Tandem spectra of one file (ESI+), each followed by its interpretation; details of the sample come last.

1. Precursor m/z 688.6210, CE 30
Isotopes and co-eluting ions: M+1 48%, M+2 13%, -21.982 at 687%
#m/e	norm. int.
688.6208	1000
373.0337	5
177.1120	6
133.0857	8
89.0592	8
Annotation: Tentatively the lipid Cer 42:1;O3 (C42H83NO4, [M+Na]+). Retention 1124 s.

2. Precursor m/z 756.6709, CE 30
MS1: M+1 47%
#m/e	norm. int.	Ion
113.0596	1000	C6H9O2+
107.4272	680
Annotation: Best ion formula, uncertain: C45H90NO7+. This scan alone may not settle the call. Retention 1122 s.

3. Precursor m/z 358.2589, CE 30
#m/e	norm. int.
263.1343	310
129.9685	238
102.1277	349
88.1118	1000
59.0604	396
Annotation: Small ions: 102.1277 C6H16N+, 88.1118 C5H14N+, 59.0604 C2H7N2+. No formula scored well. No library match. The spectrum may be mixed. Retention 1097 s.

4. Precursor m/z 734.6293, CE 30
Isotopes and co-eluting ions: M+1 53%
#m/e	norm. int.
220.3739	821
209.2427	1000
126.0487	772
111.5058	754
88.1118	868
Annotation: Composition C45H84NO6+; not identified further. This scan alone may not settle the call. Some main peaks are unassigned, so the spectrum may be mixed. Retention 1123 s.

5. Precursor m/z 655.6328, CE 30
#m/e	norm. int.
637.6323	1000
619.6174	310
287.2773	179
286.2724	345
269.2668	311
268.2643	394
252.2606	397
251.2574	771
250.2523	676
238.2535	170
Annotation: No formula scored well. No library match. The spectrum may be mixed. Retention 1098 s.

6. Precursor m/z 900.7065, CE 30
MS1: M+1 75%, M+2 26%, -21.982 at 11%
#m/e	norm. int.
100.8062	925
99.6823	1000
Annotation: Best ion formula, uncertain: C58H94NO6+. This scan alone may not settle the call. Some main peaks are unassigned, so the spectrum may be mixed. Retention 1124 s.

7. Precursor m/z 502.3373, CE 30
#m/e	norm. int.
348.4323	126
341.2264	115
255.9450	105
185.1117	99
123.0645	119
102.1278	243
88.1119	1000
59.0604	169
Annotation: Small ions: 102.1278 C6H16N+, 88.1119 C5H14N+, 59.0604 C2H7N2+. No formula scored well. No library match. The spectrum may be mixed. Retention 1096 s.

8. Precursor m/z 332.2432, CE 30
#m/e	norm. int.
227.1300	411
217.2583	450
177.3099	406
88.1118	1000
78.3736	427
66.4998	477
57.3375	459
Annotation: Best ion formula, uncertain: C17H34NO5+. This scan alone may not settle the call. Some main peaks are unassigned, so the spectrum may be mixed. The spectrum may be mixed. Retention 1109 s.

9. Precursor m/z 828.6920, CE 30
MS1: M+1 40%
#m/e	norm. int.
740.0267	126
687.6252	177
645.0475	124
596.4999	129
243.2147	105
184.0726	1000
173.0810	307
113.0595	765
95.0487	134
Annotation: Small ions: 173.0810 C8H13O4+, 113.0595 C6H9O2+, 95.0487 C6H7O+. No formula scored well. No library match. Retention 1113 s.

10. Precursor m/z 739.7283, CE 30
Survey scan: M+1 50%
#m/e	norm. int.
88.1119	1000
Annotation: Small ions: 88.1119 C5H14N+. Formula candidates: C46H95N2O4+ 0.50. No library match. Retention 1096 s.

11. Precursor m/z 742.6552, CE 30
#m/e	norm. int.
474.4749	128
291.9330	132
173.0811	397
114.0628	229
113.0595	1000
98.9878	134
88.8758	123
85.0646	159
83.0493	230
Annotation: Small ions: 113.0595 C6H9O2+, 85.0646 C5H9O+, 83.0493 C5H7O+. No formula scored well. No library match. The spectrum may be mixed. Retention 1102 s.

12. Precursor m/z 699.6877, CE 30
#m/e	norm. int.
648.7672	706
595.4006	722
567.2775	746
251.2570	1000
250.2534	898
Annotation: Best ion formula, uncertain: C43H89N2O4+. What was isolated is the M+2 isotope of that ion. Retention 1100 s.

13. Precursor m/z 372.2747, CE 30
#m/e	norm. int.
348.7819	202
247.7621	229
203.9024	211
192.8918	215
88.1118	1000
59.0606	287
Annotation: Best ion formula, uncertain: C20H38NO5+. This scan alone may not settle the call. Some main peaks are unassigned, so the spectrum may be mixed. The spectrum may be mixed. Retention 1097 s.

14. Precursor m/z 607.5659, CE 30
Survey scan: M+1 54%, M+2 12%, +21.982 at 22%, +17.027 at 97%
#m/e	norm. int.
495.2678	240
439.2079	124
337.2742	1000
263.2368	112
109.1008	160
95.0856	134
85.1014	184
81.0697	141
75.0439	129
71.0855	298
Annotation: Composition C39H75O4+; not identified further. Retention 1103 s.

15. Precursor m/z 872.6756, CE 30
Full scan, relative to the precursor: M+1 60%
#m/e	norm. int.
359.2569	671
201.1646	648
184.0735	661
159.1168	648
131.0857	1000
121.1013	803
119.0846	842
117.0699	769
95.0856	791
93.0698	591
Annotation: Small ions: 159.1168 C12H15+, 131.0857 C10H11+, 121.1013 C9H13+, 117.0699 C9H9+, 95.0856 C7H11+, 93.0698 C7H9+. No formula scored well. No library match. Retention 1124 s.

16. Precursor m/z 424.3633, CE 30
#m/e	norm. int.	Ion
351.6592	579
239.1494	693	C10H23O6+
105.8453	573
89.0596	1000
88.1121	810
Annotation: Best ion formula, uncertain: C22H50NO6+. The spectrum may be mixed. Retention 1117 s.

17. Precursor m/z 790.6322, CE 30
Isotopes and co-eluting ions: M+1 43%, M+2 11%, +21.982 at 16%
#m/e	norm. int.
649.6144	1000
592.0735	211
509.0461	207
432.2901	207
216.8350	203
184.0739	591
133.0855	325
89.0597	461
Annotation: Composition C44H89NO8P+; not identified further. Retention 1111 s.

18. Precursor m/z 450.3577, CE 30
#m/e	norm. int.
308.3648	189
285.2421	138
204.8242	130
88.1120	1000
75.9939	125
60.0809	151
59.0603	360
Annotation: Small ions: 88.1120 C5H14N+, 60.0809 C3H10N+, 59.0603 C2H7N2+. No formula scored well. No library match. The spectrum may be mixed. Retention 1111 s.

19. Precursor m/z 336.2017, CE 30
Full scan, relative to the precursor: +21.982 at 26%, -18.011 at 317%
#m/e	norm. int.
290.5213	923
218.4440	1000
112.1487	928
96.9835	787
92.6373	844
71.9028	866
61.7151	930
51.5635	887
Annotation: Composition C15H30NO7+; not identified further. This scan alone may not settle the call. Some main peaks are unassigned, so the spectrum may be mixed. Retention 1100 s.

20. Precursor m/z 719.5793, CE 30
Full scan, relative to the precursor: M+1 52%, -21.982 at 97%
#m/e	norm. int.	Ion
719.5807	1000	precursor
601.5176	342	C39H69O4+
423.3461	558	C26H47O4+
421.3322	570
339.2920	68
263.2365	69	C18H31O+
123.1174	71	C9H15+
109.1005	86	C8H13+
95.0854	128	C7H11+
85.0649	147	C5H9O+
Annotation: Likely formula C42H80O7 ([M+Na]+, ion C42H80NaO7+). This ion alone may not settle the call. Retention 1105 s.

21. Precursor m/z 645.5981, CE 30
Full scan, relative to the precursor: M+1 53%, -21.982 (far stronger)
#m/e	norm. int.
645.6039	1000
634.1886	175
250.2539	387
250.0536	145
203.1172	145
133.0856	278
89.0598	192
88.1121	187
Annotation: Best ion formula, uncertain: C40H79NNaO3+. What was isolated is the M+1 isotope of that ion. Retention 1100 s.

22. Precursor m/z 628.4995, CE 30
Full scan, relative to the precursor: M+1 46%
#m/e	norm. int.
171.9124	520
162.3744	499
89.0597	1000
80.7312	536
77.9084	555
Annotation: Best ion formula, uncertain: C32H70NO10+. This scan alone may not settle the call. Some main peaks are unassigned, so the spectrum may be mixed. Retention 1106 s.

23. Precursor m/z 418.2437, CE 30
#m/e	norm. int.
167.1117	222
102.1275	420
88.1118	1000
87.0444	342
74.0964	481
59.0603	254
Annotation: Small ions: 102.1275 C6H16N+, 88.1118 C5H14N+, 74.0964 C4H12N+, 59.0603 C2H7N2+. No formula scored well. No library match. The spectrum may be mixed. Retention 1117 s.

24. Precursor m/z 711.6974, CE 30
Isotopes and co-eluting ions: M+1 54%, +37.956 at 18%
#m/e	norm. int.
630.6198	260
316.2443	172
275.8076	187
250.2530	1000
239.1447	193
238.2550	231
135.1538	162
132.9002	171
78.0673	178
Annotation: Best ion formula, uncertain: C44H91N2O4+. This scan alone may not settle the call. Retention 1115 s.

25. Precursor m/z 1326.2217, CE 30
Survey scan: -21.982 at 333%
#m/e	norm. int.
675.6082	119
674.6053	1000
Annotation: Composition C82H162N2NaO8+; not identified further. This ion alone may not settle the call. Some main peaks are unassigned, so the spectrum may be mixed. Retention 1098 s.

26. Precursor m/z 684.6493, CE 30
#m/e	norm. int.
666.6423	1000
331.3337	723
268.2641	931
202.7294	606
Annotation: Best ion formula, uncertain: C42H86NO5+. Retention 1097 s.

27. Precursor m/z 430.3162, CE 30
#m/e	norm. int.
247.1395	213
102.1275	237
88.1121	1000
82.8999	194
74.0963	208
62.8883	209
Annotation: Small ions: 102.1275 C6H16N+, 88.1121 C5H14N+, 74.0963 C4H12N+. Formula candidates: C23H44NO6+ 0.21. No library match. The spectrum may be mixed. Retention 1123 s.

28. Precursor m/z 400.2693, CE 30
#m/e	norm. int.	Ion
115.0864	192
102.1277	470	C6H16N+
96.0497	240
88.1120	1000	C5H14N+
60.9206	243
Annotation: Best ion formula, uncertain: C21H38NO6+. This ion alone may not settle the call. The spectrum may be mixed. Retention 1117 s.

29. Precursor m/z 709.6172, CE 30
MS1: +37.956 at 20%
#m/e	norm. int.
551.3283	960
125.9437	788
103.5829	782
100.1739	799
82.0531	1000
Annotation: Composition C43H82NO6+; not identified further. What was isolated is the M+1 isotope of that ion. Retention 1112 s.

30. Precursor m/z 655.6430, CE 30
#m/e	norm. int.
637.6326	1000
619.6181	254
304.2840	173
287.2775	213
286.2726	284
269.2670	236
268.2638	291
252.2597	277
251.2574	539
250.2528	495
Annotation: Losses from the precursor: H2O to 637.6326. No formula scored well. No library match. The spectrum may be mixed. Retention 1099 s.

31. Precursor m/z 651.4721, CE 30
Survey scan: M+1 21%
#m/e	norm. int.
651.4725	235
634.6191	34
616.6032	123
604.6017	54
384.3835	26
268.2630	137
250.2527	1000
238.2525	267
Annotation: Formula candidates: C40H63N2O5+ 0.10. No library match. Retention 1097 s.

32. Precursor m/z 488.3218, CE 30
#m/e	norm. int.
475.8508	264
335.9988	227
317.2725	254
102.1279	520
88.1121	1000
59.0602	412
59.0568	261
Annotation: Small ions: 102.1279 C6H16N+, 88.1121 C5H14N+, 59.0602 C2H7N2+. No formula scored well. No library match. The spectrum may be mixed. Retention 1113 s.

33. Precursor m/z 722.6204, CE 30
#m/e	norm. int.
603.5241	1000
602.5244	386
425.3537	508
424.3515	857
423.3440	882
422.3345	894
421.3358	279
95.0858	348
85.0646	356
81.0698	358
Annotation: Small ions: 95.0858 C7H11+, 85.0646 C5H9O+, 81.0698 C6H9+. No formula scored well. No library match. The spectrum may be mixed. Retention 1103 s.

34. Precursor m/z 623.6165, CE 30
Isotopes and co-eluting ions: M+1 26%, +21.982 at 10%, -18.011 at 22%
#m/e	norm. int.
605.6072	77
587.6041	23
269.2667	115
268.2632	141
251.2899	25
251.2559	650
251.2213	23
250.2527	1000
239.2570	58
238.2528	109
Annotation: Probably Cer 40:1;O2, C40H79NO3, as [M+H]+. What was isolated is the M+1 isotope of that ion. Retention 1097 s.

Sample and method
Acquired on: Thermo Orbitrap ID-X Tribrid
Study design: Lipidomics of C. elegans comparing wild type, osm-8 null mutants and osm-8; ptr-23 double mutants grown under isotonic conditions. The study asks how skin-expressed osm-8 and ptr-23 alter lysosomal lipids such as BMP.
Run type: pooled QC
Method: positive mode lipidomics, C18
Sample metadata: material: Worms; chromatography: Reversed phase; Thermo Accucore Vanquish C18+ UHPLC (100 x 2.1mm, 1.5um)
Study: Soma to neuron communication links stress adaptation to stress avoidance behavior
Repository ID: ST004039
